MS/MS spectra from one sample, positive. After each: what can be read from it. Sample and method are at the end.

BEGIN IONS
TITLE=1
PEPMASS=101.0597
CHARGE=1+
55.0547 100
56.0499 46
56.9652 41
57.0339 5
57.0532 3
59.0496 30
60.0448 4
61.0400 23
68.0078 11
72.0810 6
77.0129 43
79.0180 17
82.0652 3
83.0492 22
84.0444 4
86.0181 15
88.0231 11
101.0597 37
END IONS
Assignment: C5H9O2+; most likely C5H8O2 as [M+H]+. No structure assigned. Observed at 17 s.

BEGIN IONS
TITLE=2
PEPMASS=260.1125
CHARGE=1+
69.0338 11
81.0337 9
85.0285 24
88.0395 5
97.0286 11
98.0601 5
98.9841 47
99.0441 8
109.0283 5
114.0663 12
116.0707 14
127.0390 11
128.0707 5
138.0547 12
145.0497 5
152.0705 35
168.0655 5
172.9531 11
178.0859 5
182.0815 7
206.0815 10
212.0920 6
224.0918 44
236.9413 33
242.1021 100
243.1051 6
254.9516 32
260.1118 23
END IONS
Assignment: C11H18NO6+; most likely C11H17NO6 as [M+H]+. No structure assigned. Estimated probability 0.85. Observed at 19 s.

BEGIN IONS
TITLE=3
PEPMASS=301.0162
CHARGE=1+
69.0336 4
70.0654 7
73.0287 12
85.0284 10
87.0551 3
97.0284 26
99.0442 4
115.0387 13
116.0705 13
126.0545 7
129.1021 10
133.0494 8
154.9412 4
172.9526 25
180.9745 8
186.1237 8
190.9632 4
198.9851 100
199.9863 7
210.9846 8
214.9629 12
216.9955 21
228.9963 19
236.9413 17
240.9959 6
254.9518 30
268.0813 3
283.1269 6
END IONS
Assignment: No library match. Formula: undetermined. By mass alone: 115.0387 C5H7O3+, 97.0284 C5H5O2+, 73.0287 C3H5O2+. Observed at 19 s.

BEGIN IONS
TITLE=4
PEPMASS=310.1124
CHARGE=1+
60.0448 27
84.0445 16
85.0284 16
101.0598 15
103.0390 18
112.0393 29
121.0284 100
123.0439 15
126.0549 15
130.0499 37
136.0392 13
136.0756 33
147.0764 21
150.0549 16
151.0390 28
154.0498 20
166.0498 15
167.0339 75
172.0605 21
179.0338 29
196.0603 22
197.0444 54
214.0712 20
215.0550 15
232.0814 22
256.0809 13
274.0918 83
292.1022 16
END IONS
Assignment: Tentatively N-acetylneuraminate, CC(=O)NC1C(O)CC(O)(C(=O)O)OC1C(O)C(O)CO (C11H19NO9, [M+H]+). Estimated probability 0.66. Observed at 19 s.
Possible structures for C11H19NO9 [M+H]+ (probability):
  0.66 N-acetylneuraminate, CC(=O)NC1C(O)CC(O)(C(=O)O)OC1C(O)C(O)CO
  0.06 Aceneuramic acid, CC(=O)NC(C(O)CC(=O)C(=O)O)C(O)C(O)C(O)CO
  0.28 not listed

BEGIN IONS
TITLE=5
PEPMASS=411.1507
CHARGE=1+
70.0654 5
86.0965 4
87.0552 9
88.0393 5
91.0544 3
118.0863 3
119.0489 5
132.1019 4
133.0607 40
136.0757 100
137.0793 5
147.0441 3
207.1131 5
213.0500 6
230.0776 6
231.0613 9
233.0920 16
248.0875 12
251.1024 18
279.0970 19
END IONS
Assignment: [M+H]+ of C17H22N4O8; a weak lead is Tyr-Asp-Asn, NC(=O)CC(NC(=O)C(CC(=O)O)NC(=O)C(N)Cc1ccc(O)cc1)C(=O)O or something close to it. Estimated probability 0.52. Observed at 22 s.
Possible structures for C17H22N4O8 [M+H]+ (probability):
  0.52 Tyr-Asp-Asn, NC(=O)CC(NC(=O)C(CC(=O)O)NC(=O)C(N)Cc1ccc(O)cc1)C(=O)O
  0.48 not listed

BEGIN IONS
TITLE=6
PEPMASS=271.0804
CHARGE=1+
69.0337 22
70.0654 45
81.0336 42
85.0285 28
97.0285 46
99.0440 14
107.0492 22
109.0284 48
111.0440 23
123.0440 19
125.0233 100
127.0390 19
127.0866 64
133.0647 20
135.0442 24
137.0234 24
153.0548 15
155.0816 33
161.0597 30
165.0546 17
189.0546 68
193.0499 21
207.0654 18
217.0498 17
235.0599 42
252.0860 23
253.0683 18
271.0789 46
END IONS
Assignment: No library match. Formula: undetermined. Mass differences fit 2 H2O to 235.0599, CH2O2 + H2O to 207.0654, C6H10O4 to 125.0233, C6H10O5 to 109.0284. By mass alone: 125.0233 C6H5O3+, 109.0284 C6H5O2+, 97.0285 C5H5O2+. Observed at 22 s.

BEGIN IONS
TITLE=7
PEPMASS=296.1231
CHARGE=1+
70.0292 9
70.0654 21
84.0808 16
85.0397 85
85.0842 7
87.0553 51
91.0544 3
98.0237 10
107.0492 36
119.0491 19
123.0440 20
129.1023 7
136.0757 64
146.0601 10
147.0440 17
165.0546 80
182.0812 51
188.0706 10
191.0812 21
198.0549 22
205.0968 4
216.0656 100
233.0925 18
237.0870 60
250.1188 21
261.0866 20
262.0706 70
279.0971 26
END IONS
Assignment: [M+H]+ of C13H17N3O5; a weak lead is Asparaginyl-Tyrosine, NC(=O)CC(N)C(=O)NC(Cc1ccc(O)cc1)C(=O)O or something close to it. Estimated probability 0.61. Observed at 26 s.
Possible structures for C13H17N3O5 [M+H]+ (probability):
  0.61 Asparaginyl-Tyrosine, NC(=O)CC(N)C(=O)NC(Cc1ccc(O)cc1)C(=O)O
  0.39 not listed

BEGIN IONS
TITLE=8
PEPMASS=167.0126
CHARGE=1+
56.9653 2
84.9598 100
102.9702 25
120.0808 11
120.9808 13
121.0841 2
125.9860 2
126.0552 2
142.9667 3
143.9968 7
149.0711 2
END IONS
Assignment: Reads as calcium adduct ion (CaC5H7N2O2+). Estimated probability 0.86. Observed at 36 s.

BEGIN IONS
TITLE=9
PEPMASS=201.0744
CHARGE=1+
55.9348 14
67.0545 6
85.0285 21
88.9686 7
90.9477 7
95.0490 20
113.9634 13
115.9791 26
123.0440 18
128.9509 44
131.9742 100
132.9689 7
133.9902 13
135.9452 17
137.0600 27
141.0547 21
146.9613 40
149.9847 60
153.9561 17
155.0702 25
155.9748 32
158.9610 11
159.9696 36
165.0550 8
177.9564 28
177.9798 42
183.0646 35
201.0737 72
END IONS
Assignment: Likely inorganic or metal-containing ion. Estimated probability 0.80. Observed at 36 s.

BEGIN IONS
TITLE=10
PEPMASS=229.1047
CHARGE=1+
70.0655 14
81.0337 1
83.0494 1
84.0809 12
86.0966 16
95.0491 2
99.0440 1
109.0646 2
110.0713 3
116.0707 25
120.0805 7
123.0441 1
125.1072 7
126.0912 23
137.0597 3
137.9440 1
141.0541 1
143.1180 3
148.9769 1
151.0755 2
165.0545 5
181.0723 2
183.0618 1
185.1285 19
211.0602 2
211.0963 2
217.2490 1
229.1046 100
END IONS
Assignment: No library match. Formula: undetermined. By mass alone: 126.0912 C7H12NO+, 86.0966 C5H12N+, 70.0655 C4H8N+. Observed at 40 s.

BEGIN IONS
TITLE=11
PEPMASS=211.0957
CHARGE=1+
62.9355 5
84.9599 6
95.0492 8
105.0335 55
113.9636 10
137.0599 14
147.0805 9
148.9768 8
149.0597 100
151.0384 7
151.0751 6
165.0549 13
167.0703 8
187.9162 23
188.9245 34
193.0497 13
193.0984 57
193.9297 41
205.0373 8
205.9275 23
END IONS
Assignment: Tentative composition C11H15O4+. This scan alone may not settle the call. Observed at 43 s.

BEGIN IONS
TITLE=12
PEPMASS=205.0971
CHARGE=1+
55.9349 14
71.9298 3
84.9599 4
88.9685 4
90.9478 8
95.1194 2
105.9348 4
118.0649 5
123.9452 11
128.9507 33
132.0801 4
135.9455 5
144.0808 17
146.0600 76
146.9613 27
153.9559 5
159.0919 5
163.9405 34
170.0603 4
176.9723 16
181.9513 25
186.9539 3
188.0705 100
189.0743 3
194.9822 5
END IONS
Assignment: Tentatively Tryptophan, NC(Cc1c[nH]c2ccccc12)C(=O)O (C11H12N2O2, [M+H]+). This scan alone may not settle the call. Estimated probability 0.50. Observed at 53 s.
Possible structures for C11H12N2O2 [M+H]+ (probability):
  0.50 Tryptophan, NC(Cc1c[nH]c2ccccc12)C(=O)O
  0.16 2-(1H-indol-3-ylmethylamino)acetic acid, O=C(O)CNCc1c[nH]c2ccccc12
  0.34 not listed

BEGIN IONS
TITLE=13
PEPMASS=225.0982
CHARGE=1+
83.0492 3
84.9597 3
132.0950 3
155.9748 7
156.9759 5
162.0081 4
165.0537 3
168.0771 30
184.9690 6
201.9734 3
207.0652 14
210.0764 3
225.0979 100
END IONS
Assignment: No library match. Formula: undetermined. By mass alone: 168.0771 C7H10N3O2+, 83.0492 C5H7O+. Observed at 93 s.

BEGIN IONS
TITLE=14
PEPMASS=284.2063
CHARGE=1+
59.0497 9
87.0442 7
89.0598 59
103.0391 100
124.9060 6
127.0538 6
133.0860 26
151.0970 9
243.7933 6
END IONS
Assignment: Tentative composition C12H30NO6+. The call may need more than this one scan. Estimated probability 0.68. Observed at 98 s.
Possible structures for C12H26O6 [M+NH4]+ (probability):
  0.38 3,6,9,12,15-Pentaoxaheptadecan-1-ol, CCOCCOCCOCCOCCOCCO
  0.62 not listed

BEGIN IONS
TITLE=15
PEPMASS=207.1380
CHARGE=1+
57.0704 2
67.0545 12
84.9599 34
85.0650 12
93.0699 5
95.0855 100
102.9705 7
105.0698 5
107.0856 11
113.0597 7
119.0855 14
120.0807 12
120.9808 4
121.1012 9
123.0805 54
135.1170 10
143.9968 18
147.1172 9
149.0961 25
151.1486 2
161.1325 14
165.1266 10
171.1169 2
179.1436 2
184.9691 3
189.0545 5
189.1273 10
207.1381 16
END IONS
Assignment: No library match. Formula: undetermined. Mass differences fit H2O to 189.1273, CH2O2 to 161.1325. By mass alone: 149.0961 C10H13O+, 123.0805 C8H11O+, 95.0855 C7H11+. Observed at 154 s.

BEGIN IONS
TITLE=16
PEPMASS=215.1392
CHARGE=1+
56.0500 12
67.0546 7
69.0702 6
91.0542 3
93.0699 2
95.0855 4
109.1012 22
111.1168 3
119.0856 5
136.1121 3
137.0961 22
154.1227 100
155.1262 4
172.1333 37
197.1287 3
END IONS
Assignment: Likely Dethiobiotin, CC1NC(=O)NC1CCCCCC(=O)O (C10H18N2O3, [M+H]+). Estimated probability 0.78. Observed at 155 s.
Possible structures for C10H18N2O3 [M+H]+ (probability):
  0.78 Dethiobiotin, CC1NC(=O)NC1CCCCCC(=O)O
  0.22 not listed

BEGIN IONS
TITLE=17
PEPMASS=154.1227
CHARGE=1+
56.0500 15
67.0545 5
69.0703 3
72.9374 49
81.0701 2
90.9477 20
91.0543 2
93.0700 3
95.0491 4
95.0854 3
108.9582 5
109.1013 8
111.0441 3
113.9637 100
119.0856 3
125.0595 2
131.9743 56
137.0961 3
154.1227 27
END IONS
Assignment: Peaks explained: 109.1013 C8H13+, 67.0545 C5H7+, 56.0500 C3H6N+. Ion formula C9H16NO+; adduct and structure open. Much of the strong signal is not assigned to this ion. Observed at 157 s.

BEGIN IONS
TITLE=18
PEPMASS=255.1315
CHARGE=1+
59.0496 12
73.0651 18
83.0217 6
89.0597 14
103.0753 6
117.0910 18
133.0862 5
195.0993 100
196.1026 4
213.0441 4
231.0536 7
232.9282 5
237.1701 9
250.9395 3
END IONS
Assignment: Tentative composition C10H20N2NaO4+. Estimated probability 0.58. Observed at 157 s.

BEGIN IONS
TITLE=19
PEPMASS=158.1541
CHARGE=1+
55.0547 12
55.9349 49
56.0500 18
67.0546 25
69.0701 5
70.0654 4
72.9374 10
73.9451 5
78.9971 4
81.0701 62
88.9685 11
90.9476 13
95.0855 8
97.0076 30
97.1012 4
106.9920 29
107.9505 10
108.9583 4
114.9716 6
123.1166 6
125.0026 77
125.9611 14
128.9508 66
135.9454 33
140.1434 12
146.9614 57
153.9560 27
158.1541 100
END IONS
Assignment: Ion formula C9H20NO+; adduct and structure open. This scan alone may not settle the call. Much of the strong signal is not assigned to this ion. Observed at 159 s.

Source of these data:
Species: Homo sapiens
Acquired on: Q Exactive
Study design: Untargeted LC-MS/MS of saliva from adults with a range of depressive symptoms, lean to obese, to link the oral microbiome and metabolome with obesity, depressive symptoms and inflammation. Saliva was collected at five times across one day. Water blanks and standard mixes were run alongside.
Run details: material: saliva; time: 16:00 h; extract: 80% methanol
Data set: SEED - Saliva Dataset
